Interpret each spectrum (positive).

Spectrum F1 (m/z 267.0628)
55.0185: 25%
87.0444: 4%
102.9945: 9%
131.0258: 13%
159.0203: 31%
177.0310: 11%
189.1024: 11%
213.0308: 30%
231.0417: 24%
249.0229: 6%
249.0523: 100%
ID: [M+H]+ of C9H15O7P; best candidate, uncertain: 3-[bis(2-carboxyethyl)phosphoryl]propanoic acid, O=C(O)CCP(=O)(CCC(=O)O)CCC(=O)O. Likely class: Carboxylic acids and derivatives. Retention 1.9 min.
Peak assignments: 55.0185 = C3H3O+; 87.0444 = C4H7O2+; 159.0203 = C6H8O3P+; 177.0310 = C6H10O4P+ (C3H6O3 lost); 213.0308 = C9H10O4P+ (3 H2O lost); 231.0417 = C9H12O5P+ (2 H2O lost); 249.0523 = C9H14O6P+ (H2O lost)
Possible structures for C9H15O7P [M+H]+ (probability): 3-[bis(2-carboxyethyl)phosphoryl]propanoic acid, O=C(O)CCP(=O)(CCC(=O)O)CCC(=O)O: 0.55; other: 0.45

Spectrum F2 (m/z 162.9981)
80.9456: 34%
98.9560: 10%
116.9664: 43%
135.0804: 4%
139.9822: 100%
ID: Likely inorganic or metal-containing ion. Retention 2.0 min.

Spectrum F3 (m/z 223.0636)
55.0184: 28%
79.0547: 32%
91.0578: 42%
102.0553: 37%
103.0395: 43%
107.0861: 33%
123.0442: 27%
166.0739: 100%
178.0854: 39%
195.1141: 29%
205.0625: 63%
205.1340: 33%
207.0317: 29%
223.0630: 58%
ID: Fragments with one fitting formula: 107.0861 C8H11+, 103.0395 C4H7O3+, 79.0547 C6H7+. Retention 1.9 min.

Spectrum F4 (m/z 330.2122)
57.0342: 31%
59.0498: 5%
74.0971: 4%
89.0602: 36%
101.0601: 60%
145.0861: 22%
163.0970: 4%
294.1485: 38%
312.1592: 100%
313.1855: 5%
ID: Ion formula probably C13H32NO8+. Retention 1.8 min.
Peak assignments: 57.0342 = C3H5O+; 59.0498 = C3H7O+; 89.0602 = C4H9O2+; 101.0601 = C5H9O2+; 145.0861 = C7H13O3+; 163.0970 = C7H15O4+; 313.1855 = C13H29O8+ (NH3 lost)
Possible structures for C13H28O8 [M+NH4]+ (probability): OCCOCCOCC(COCCOCCO)OCCO: 0.12; pentaerythritol ethoxylate (3/4 EO/OH), OCCOCC(COCCO)(COCCO)COCCO: 0.11; 1-[1,5,5-tris(1-hydroxyethoxy)pentoxy]ethanol, CC(O)OC(CCCC(OC(C)O)OC(C)O)OC(C)O: 0.04; OCCOCCOCCOCC(COCCO)OCCO (in silico): 0.03; other: 0.70

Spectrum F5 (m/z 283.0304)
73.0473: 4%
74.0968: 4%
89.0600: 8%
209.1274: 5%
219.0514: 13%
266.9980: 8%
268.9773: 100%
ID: Likely inorganic or metal-containing ion. Retention 1.9 min.

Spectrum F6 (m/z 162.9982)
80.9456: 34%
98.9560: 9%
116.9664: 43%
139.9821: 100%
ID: Likely inorganic or metal-containing ion. Retention 1.9 min.

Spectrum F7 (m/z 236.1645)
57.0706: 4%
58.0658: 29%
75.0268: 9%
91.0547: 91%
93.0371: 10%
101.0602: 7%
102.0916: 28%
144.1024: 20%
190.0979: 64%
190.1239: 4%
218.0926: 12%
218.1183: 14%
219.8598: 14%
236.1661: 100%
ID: Ion C14H22NO2+, likely [M]+ of C14H22NO2; structure open. Likely class: Benzene and substituted derivatives. Retention 1.9 min.
Peak assignments: 57.0706 = C4H9+; 58.0658 = C3H8N+; 91.0547 = C7H7+; 101.0602 = C5H9O2+; 102.0916 = C5H12NO+; 144.1024 = C7H14NO2+ (C7H8 lost); 190.1239 = C12H16NO+ (C2H6O lost); 236.1661 = precursor
Possible structures for C14H22NO2 [M]+ (probability): CC(=O)OCCC[N+](C)(C)Cc1ccccc1 (in silico): 0.11; other: 0.89

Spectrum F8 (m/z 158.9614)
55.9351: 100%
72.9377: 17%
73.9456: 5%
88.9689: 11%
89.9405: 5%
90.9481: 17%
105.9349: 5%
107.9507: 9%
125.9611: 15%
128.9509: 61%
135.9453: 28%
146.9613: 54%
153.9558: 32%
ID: Likely inorganic or metal-containing ion. Retention 2.0 min.

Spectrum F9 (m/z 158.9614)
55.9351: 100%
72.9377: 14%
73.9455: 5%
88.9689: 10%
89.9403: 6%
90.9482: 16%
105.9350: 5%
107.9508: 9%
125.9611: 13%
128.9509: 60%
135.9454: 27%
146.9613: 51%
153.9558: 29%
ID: Likely inorganic or metal-containing ion. Retention 1.8 min.

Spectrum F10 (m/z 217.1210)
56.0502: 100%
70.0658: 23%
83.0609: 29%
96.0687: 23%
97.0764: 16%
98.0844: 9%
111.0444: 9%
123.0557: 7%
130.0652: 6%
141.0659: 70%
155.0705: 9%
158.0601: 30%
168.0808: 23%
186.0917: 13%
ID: Fragments with one fitting formula: 111.0444 C6H7O2+, 97.0764 C5H9N2+, 83.0609 C4H7N2+. Retention 2.0 min.

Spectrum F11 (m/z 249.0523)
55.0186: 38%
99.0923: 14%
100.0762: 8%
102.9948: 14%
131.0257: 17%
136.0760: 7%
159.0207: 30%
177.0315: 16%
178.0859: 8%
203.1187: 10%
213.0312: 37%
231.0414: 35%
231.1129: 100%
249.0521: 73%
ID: Ion formula probably C9H14O6P+. A better scan would help confirm this. Retention 1.8 min.
Peak assignments: 55.0186 = C3H3O+; 159.0207 = C6H8O3P+ (C3H6O3 lost); 177.0315 = C6H10O4P+ (C3H4O2 lost); 213.0312 = C9H10O4P+ (2 H2O lost); 231.0414 = C9H12O5P+ (H2O lost); 249.0521 = precursor
Possible structures for C9H15O7P [M+H-H2O]+ (probability): 3-[bis(2-carboxyethyl)phosphoryl]propanoic acid, O=C(O)CCP(=O)(CCC(=O)O)CCC(=O)O: 0.30; other: 0.70

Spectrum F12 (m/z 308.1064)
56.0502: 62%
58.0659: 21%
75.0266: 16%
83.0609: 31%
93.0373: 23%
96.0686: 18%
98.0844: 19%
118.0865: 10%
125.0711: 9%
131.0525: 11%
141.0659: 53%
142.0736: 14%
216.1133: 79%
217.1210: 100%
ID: Fragments with one fitting formula: 141.0659 C6H9N2O2+, 125.0711 C6H9N2O+, 118.0865 C5H12NO2+, 83.0609 C4H7N2+. Retention 2.0 min.

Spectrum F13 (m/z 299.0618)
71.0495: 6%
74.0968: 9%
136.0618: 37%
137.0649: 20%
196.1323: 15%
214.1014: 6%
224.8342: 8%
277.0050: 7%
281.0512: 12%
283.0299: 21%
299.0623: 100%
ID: Ion formula probably C12H16N2O3PS+. A better scan would help confirm this. Retention 1.8 min.

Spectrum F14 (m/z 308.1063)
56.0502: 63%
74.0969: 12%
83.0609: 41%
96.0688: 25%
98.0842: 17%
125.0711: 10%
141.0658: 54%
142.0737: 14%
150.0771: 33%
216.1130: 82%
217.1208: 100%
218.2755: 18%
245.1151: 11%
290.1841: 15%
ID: Fragments with one fitting formula: 141.0658 C6H9N2O2+, 125.0711 C6H9N2O+, 83.0609 C4H7N2+, 74.0969 C4H12N+. Retention 1.9 min.

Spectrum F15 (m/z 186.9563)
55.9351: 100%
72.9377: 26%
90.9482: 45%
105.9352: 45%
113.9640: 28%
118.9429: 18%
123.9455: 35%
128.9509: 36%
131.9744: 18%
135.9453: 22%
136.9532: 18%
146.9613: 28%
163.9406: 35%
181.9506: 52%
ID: Likely inorganic or metal-containing ion. Retention 1.9 min.

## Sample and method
Source given for the study: environmental samples
Instrument: Q Exactive HF
Preparation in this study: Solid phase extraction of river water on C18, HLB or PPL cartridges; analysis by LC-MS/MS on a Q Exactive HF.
Sample metadata: material: river water dissolved organic matter; extract: PPL solid phase extraction
Data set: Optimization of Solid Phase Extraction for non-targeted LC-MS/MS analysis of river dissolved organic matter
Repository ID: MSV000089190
